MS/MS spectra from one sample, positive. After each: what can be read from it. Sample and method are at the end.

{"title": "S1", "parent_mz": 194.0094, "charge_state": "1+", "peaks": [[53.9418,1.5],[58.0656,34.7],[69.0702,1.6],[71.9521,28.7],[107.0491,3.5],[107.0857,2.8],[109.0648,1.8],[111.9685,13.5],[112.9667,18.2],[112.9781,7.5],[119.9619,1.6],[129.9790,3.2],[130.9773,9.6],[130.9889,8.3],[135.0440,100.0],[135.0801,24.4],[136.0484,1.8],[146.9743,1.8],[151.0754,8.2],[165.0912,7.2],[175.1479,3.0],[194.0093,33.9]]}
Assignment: The ion is C9H8NS2+. This ion alone may not settle the call. RT 244 s.

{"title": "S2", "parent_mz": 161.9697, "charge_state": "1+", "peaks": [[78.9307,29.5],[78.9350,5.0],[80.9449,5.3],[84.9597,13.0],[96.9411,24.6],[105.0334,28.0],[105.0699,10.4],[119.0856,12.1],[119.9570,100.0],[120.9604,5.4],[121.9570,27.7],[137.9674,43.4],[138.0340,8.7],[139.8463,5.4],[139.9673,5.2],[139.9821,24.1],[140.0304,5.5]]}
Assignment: Likely inorganic or metal-containing ion. RT 248 s.

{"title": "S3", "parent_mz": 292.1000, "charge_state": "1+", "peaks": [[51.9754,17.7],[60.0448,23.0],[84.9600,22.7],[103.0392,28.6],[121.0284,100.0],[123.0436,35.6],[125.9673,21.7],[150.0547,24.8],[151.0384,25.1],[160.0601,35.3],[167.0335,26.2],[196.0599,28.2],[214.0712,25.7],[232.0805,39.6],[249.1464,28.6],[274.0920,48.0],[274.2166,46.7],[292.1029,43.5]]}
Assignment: Low-mass fragments fit 123.0436 C7H7O2+, 103.0392 C4H7O3+, 60.0448 C2H6NO+. Formula: undetermined. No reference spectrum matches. RT 261 s.

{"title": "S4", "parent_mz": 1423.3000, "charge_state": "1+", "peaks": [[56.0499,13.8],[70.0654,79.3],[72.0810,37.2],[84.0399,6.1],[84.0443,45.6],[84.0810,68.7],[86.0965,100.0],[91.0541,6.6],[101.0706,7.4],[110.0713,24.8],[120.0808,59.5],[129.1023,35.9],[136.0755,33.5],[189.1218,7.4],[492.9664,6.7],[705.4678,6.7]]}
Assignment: Low-mass fragments fit 136.0755 C8H10NO+, 129.1023 C6H13N2O+, 120.0808 C8H10N+, 110.0713 C5H8N3+, 101.0706 C4H9N2O+, 91.0541 C7H7+, 86.0965 C5H12N+, 84.0810 C5H10N+, 84.0443 C4H6NO+, 72.0810 C4H10N+, 70.0654 C4H8N+, 56.0499 C3H6N+. Possible markers: 136.0755 (tyrosine immonium), 120.0808 (phenylalanine immonium), 110.0713 (histidine immonium). Formula: undetermined. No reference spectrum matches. RT 264 s.

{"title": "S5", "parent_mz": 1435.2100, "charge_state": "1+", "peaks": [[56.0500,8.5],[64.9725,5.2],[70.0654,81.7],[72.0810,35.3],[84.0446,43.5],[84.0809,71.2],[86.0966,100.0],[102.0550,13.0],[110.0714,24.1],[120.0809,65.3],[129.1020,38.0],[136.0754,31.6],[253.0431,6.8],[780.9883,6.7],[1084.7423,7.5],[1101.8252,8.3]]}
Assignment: Low-mass fragments fit 136.0754 C8H10NO+, 129.1020 C6H13N2O+, 120.0809 C8H10N+, 110.0714 C5H8N3+, 102.0550 C4H8NO2+, 86.0966 C5H12N+, 84.0809 C5H10N+, 84.0446 C4H6NO+, 72.0810 C4H10N+, 70.0654 C4H8N+, 56.0500 C3H6N+. Possible markers: 136.0754 (tyrosine immonium), 120.0809 (phenylalanine immonium), 110.0714 (histidine immonium). Formula: undetermined. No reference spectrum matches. RT 268 s.

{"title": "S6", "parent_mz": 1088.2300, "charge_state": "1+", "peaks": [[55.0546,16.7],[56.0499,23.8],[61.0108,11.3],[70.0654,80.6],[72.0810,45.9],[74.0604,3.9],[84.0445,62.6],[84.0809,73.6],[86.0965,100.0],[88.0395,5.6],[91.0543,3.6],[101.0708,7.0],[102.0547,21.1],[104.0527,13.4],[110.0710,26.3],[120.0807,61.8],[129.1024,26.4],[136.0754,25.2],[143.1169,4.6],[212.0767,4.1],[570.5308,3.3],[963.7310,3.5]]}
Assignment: Low-mass fragments fit 136.0754 C8H10NO+, 129.1024 C6H13N2O+, 120.0807 C8H10N+, 110.0710 C5H8N3+, 102.0547 C4H8NO2+, 101.0708 C4H9N2O+, 88.0395 C3H6NO2+, 86.0965 C5H12N+, 84.0809 C5H10N+, 84.0445 C4H6NO+, 72.0810 C4H10N+, 70.0654 C4H8N+, 56.0499 C3H6N+, 55.0546 C4H7+. Possible markers: 136.0754 (tyrosine immonium), 120.0807 (phenylalanine immonium), 110.0710 (histidine immonium). Formula: undetermined. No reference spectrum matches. RT 269 s.

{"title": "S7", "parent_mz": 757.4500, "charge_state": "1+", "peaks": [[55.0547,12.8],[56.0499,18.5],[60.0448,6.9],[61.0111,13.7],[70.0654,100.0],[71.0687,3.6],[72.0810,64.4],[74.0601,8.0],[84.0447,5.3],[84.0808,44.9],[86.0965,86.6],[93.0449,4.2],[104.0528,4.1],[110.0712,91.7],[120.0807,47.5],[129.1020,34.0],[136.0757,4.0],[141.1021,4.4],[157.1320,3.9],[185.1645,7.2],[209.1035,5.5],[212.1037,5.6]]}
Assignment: Low-mass fragments fit 129.1020 C6H13N2O+, 120.0807 C8H10N+, 110.0712 C5H8N3+, 86.0965 C5H12N+, 84.0808 C5H10N+, 84.0447 C4H6NO+, 74.0601 C3H8NO+, 72.0810 C4H10N+, 70.0654 C4H8N+, 60.0448 C2H6NO+, 56.0499 C3H6N+, 55.0547 C4H7+. Possible markers: 120.0807 (phenylalanine immonium), 110.0712 (histidine immonium), 86.0965 (leucine or isoleucine immonium). Formula: undetermined. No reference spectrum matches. RT 272 s.

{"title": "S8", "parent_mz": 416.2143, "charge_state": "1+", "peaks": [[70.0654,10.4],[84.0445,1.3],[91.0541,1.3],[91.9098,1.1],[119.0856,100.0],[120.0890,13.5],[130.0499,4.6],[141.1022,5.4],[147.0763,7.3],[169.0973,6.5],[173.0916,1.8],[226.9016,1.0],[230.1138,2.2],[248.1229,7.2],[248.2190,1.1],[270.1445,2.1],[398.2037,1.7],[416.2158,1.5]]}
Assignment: Low-mass fragments fit 169.0973 C8H13N2O2+, 147.0763 C5H11N2O3+, 141.1022 C7H13N2O+, 119.0856 C9H11+, 70.0654 C4H8N+. Formula candidates: C17H30N5O7+ (score 0.28, explains 86%). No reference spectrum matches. RT 331 s.

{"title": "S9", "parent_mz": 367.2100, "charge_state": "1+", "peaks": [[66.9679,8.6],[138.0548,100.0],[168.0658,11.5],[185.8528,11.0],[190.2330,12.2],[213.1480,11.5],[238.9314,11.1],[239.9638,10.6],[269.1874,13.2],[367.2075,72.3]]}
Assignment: Low-mass fragments fit 138.0548 C7H8NO2+. Formula: undetermined. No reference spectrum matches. RT 331 s.

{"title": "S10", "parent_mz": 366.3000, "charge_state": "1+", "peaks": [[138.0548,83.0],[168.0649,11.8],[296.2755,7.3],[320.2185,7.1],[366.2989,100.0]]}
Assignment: Ion formula probably C22H40NO3+. RT 360 s.
Fragment ions: 366.2989 precursor; 168.0649 C8H10NO3+ loss of C14H30; 138.0548 C7H8NO2+

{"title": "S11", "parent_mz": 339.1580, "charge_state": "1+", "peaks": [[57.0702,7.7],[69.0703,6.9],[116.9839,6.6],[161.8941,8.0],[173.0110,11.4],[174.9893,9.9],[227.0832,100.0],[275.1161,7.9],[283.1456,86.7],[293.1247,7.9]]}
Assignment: Low-mass fragments fit 69.0703 C5H9+, 57.0702 C4H9+. Formula candidates: C16H24ClN4O2+ (score 0.13, explains 66%); C15H24N4O3P+ (score 0.09, explains 66%). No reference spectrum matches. RT 404 s.

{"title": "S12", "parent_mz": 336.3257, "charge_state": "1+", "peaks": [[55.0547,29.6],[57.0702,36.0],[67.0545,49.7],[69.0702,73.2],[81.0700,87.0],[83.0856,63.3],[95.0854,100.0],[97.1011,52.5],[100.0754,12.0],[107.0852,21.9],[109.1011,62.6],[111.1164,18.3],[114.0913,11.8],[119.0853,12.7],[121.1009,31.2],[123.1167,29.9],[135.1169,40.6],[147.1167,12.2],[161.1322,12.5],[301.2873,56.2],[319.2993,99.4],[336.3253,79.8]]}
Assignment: Tentatively the lipid FA 22:2 amide (C22H41NO, [M+H]+). RT 516 s.
Fragment ions: 336.3253 precursor; 319.2993 C22H39O+ loss of NH3; 161.1322 C12H17+ loss of C10H25NO; 147.1167 C11H15+ loss of C11H27NO; 135.1169 C10H15+; 123.1167 C9H15+; 121.1009 C9H13+; 119.0853 C9H11+; 114.0913 C6H12NO+; 111.1164 C8H15+; 109.1011 C8H13+; 107.0852 C8H11+; 100.0754 C5H10NO+; 97.1011 C7H13+; 95.0854 C7H11+; 83.0856 C6H11+; 81.0700 C6H9+; 69.0702 C5H9+; 67.0545 C5H7+; 57.0702 C4H9+; 55.0547 C4H7+

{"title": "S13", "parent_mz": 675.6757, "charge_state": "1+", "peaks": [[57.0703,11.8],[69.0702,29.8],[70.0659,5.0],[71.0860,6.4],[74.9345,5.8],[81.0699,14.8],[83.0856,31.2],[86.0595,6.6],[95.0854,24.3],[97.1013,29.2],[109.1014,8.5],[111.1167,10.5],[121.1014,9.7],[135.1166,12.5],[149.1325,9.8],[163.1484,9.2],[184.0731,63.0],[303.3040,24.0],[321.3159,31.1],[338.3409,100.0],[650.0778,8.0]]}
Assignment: Possibly a dimer of the ion at 338.3409. Low-mass fragments fit 163.1484 C12H19+, 149.1325 C11H17+, 135.1166 C10H15+, 121.1014 C9H13+, 111.1167 C8H15+, 109.1014 C8H13+, 97.1013 C7H13+, 95.0854 C7H11+, 86.0595 C4H8NO+, 83.0856 C6H11+, 81.0699 C6H9+, 71.0860 C5H11+, 69.0702 C5H9+, 57.0703 C4H9+. Formula: undetermined. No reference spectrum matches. RT 544 s.

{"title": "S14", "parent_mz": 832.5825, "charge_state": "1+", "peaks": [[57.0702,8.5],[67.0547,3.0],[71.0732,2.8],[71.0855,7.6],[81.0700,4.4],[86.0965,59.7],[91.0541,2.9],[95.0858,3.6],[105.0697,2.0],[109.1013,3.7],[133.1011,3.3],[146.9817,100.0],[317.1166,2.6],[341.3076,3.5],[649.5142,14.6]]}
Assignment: Ion C46H84NNaO8P+, likely [M+Na]+ of C46H84NO8P; structure open. RT 706 s.
Fragment ions: 146.9817 C2H5NaO4P+; 86.0965 C5H12N+; 81.0700 C6H9+; 71.0855 C5H11+; 57.0702 C4H9+

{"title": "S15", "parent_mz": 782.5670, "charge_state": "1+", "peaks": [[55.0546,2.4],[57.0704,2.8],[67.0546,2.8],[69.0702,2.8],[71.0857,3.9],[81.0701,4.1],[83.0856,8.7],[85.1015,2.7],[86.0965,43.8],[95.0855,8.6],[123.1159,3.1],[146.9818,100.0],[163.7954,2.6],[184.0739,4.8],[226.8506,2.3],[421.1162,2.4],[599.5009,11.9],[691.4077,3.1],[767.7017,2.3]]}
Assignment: Likely the lipid PC 34:1 (C42H82NO8P, [M+Na]+). RT 707 s.
Fragment ions: 599.5009 C37H68NaO4+ loss of C5H14NO4P; 146.9818 C2H5NaO4P+; 95.0855 C7H11+; 86.0965 C5H12N+; 83.0856 C6H11+; 81.0701 C6H9+

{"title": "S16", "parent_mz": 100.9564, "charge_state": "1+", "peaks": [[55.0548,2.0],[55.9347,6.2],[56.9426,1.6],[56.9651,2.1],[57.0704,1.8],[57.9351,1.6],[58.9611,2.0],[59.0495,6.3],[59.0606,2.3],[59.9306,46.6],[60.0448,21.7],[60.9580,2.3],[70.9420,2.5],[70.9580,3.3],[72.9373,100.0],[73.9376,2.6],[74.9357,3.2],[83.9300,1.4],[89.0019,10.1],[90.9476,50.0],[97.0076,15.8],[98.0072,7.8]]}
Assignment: Likely inorganic or metal-containing ion. RT 737 s.

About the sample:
Source: Homo sapiens
Acquired on: Q Exactive
Study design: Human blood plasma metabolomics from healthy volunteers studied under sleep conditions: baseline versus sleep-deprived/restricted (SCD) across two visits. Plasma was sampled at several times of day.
Sampling clock time: 8:05
Clinical group: healthy baseline
Extract: methanol-water (4:1)
Time: Visit2
Method: C18 positive mode Q Exactive
Material: blood plasma
Project: ONR Primary - Human-Plasma
